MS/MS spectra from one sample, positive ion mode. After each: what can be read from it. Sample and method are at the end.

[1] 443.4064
	83.0867 , 100
	111.1170 , 76 C8H15+
	57.0707 , 74 C4H9+
	97.1012 , 68 C7H13+
	69.0702 , 60 C5H9+
	71.0863 , 32 C5H11+
	85.1017 , 30 C6H13+
	95.0858 , 26 C7H11+
	109.1021 , 24 C8H13+
	81.0703 , 22 C6H9+
	125.1330 , 21 C9H17+
	121.1019 , 20 C9H13+
	193.1593 , 14 C13H21O+
	147.1164 , 14 C11H15+
	125.0968 , 13 C8H13O+
	133.1009 , 13 C10H13+
	55.0550 , 13 C4H7+
	43.0191 , 12
	191.1787 , 12 C14H23+
	265.2528 , 11
	151.1491 , 11 C11H19+
	155.1051 , 10
Result: Likely formula C27H54O4 ([M+H]+, ion C27H55O4+). Estimated probability 0.91.
Candidates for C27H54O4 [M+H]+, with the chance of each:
2,27-dihydroxyheptacosanoic acid, O=C(O)C(O)CCCCCCCCCCCCCCCCCCCCCCCCCO (8%)
17,20-dihydroxyheptacosanoic acid, CCCCCCCC(O)CCC(O)CCCCCCCCCCCCCCCC(=O)O (3%)
14,17-dihydroxyheptacosanoic acid, CCCCCCCCCCC(O)CCC(O)CCCCCCCCCCCCC(=O)O (3%)
not listed (86%)

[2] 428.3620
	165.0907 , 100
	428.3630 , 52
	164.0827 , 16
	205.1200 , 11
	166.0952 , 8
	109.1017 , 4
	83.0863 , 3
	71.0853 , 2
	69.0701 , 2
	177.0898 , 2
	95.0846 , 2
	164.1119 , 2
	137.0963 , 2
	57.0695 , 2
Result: Likely formula C29H46O2 ([M+H]+, ion C29H47O2+). Likely class: Prenol lipids. The selected precursor is its M+1 isotope peak. Estimated probability 0.72.

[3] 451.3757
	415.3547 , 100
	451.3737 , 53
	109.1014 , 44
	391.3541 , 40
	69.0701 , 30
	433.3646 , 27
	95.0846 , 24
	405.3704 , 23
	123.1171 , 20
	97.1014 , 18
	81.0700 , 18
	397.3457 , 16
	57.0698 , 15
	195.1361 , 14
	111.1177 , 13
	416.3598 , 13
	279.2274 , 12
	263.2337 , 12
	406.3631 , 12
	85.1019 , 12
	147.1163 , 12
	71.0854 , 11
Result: Mass differences fit H2O to 433.3646, 2 H2O to 415.3547, CH2O2 to 405.3704, C2H4O2 to 391.3541. Tentative formulas, best first: C28H51O4+, score 0.79; C23H51N2O6+, score 0.10; C26H52NaO4+, score 0.08. If C28H51O4+: fragments: 433.3646 C28H49O3+, 415.3547 C28H47O2+, 405.3704 C27H49O2+, 397.3457 C28H45O+, 391.3541 C26H47O2+, 147.1163 C11H15+, 123.1171 C9H15+, 111.1177 C8H15+, 109.1014 C8H13+, 97.1014 C7H13+, 95.0846 C7H11+, 85.1019 C6H13+, 81.0700 C6H9+, 71.0854 C5H11+, 69.0701 C5H9+, 57.0698 C4H9+. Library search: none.

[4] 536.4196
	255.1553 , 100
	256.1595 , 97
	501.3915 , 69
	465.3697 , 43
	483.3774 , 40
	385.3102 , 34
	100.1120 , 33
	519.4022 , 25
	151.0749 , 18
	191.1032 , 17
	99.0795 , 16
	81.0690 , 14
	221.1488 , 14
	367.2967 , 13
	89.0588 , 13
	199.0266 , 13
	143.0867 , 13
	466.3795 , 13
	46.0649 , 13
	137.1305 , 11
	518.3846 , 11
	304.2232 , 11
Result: By mass alone: 100.1120 C6H14N+, 89.0588 C4H9O2+, 46.0649 C2H8N+. No formula scored well. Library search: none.

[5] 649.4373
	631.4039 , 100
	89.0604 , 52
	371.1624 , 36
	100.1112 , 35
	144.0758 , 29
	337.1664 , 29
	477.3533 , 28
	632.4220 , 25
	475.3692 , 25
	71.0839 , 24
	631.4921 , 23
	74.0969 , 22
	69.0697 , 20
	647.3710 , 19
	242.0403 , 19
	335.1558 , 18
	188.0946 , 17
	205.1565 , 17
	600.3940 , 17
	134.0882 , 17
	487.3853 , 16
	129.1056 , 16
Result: Mass differences fit C6H10O5 to 487.3853. By mass alone: 144.0758 C5H10N3O2+, 100.1112 C6H14N+, 89.0604 C4H9O2+, 74.0969 C4H12N+, 69.0697 C5H9+. Possible markers: 89.0604 (polyethylene glycol unit). No formula scored well. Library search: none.

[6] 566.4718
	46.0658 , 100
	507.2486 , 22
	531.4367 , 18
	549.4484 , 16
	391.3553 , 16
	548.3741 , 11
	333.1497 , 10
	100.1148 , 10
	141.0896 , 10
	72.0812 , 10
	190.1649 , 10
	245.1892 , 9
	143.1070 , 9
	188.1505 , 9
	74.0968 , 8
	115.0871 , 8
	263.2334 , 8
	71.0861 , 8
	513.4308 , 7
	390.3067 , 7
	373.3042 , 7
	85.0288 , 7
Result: Mass differences fit H2O + NH3 to 531.4367. By mass alone: 115.0871 C5H11N2O+, 85.0288 C4H5O2+, 74.0968 C4H12N+, 72.0812 C4H10N+, 71.0861 C5H11+, 46.0658 C2H8N+. No formula scored well. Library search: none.

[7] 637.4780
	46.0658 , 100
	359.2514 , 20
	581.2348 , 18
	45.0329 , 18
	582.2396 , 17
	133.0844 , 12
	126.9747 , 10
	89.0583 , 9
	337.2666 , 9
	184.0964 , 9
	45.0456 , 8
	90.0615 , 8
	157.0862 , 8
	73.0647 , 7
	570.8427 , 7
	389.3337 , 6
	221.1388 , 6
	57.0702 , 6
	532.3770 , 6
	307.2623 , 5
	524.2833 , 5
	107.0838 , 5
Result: By mass alone: 57.0702 C4H9+, 46.0658 C2H8N+, 45.0329 C2H5O+. No formula scored well. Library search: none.

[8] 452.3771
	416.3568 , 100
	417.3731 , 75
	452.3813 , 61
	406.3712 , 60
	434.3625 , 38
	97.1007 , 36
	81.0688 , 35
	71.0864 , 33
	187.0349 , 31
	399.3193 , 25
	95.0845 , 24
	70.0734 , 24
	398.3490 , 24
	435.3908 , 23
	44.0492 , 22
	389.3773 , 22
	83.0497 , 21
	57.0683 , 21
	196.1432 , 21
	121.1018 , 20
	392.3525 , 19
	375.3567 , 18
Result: Mass differences fit 2 H2O to 416.3568, CH2O2 to 406.3712. By mass alone: 121.1018 C9H13+, 97.1007 C7H13+, 83.0497 C5H7O+, 71.0864 C5H11+, 44.0492 C2H6N+. No formula scored well. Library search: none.

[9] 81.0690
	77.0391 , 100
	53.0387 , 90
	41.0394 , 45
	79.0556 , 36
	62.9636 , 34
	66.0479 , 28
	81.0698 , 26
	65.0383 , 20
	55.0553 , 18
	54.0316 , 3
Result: Mass differences fit C2H4 to 53.0387. By mass alone: 65.0383 C5H5+, 53.0387 C4H5+, 41.0394 C3H5+. No formula scored well. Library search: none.

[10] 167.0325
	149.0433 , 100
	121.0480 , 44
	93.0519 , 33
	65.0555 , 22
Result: Likely siloxane background ion. Estimated probability 0.95.

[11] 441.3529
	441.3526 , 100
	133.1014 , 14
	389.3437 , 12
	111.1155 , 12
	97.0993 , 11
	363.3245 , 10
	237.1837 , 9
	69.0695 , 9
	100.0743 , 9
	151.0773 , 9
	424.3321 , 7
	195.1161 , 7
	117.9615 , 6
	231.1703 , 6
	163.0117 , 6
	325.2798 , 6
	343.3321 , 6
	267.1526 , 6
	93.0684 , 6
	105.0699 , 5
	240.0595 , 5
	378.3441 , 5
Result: By mass alone: 133.1014 C10H13+, 111.1155 C8H15+, 105.0699 C8H9+, 69.0695 C5H9+. No formula scored well. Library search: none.

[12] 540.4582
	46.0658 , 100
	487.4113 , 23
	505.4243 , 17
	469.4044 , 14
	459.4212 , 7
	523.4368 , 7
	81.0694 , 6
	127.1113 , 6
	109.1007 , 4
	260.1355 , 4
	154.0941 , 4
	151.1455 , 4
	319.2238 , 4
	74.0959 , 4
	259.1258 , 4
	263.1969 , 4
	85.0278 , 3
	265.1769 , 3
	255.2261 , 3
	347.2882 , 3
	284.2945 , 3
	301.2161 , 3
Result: By mass alone: 81.0694 C6H9+, 46.0658 C2H8N+. No formula scored well. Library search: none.

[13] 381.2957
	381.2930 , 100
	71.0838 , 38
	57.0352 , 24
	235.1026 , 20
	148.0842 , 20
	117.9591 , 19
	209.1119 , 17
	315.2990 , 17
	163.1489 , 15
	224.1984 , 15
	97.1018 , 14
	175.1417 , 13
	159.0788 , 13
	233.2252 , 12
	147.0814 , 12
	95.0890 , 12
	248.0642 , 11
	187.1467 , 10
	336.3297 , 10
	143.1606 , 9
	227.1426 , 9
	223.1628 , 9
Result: By mass alone: 163.1489 C12H19+, 97.1018 C7H13+. No formula scored well. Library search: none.

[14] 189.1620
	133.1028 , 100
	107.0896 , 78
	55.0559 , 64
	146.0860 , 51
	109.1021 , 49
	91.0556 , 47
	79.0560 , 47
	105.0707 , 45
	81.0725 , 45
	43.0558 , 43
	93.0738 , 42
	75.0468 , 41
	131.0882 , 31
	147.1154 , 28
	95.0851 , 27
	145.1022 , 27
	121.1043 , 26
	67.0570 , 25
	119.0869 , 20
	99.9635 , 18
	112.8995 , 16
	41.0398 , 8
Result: Mass differences fit C3H6 to 147.1154. By mass alone: 109.1021 C8H13+, 95.0851 C7H11+. No formula scored well. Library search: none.

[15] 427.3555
	165.0906 , 100 C10H13O2+
	69.0701 , 24 C5H9+
	97.1007 , 15 C7H13+
	427.3538 , 14 precursor
	57.0702 , 13 C4H9+
	205.1234 , 12 C13H17O2+
	191.1053 , 11 C12H15O2+
	83.0864 , 11 C6H11+
	85.1020 , 11 C6H13+
	95.0867 , 10
	164.0808 , 9
	231.1372 , 9 C15H19O2+
	177.0910 , 8 C11H13O2+
	203.1061 , 8 C13H15O2+
	81.0704 , 7 C6H9+
	111.1168 , 6 C8H15+
	219.1349 , 6
	135.1145 , 5
	71.0862 , 5 C5H11+
	358.2805 , 4
	100.1131 , 4
	149.1316 , 4
Result: Likely formula C29H46O2 ([M+H]+, ion C29H47O2+). Likely class: Prenol lipids. Estimated probability 0.80.
Candidates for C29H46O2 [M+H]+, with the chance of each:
CC(C)=CCCC(C)=CCCC(C)CCCC1(C)CCc2c(C)c(O)c(C)c(C)c2O1 (49%)
not listed (51%)

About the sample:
Organism: Homo sapiens
Acquired on: 6545 Q-TOF LC/MS
Study: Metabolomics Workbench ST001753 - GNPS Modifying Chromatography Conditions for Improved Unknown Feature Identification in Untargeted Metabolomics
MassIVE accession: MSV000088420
